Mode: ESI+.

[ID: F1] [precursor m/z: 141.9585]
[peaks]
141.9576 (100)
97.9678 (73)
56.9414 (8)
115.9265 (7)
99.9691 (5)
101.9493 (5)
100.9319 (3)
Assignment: Reads as inorganic or metal-containing ion. Estimated probability 0.80. Observed at 24.1 min.

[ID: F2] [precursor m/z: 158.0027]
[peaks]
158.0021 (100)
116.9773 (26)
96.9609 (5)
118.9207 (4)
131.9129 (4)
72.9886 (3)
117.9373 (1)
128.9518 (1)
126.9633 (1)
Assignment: Reads as inorganic or metal-containing ion. Estimated probability 0.65. Observed at 25.7 min.

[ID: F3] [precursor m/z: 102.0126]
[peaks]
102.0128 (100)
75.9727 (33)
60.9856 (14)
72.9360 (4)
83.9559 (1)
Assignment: Reads as inorganic or metal-containing ion. Estimated probability 0.80. Observed at 28.5 min.

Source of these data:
Organism or sample type: Homo sapiens
Instrument: 6545 Q-TOF LC/MS
Time: 48 hours
Dose: 10 uM
Material: lung cancer cell lysate
Strain: A549
Treatment: DRB18
Study: Metabolomics Workbench ST001610 - GNPS Control (DMSO 0.1%; v/v) and 10 uM DRB18 treated A549 lung cancer cells in vitro for 48 hours
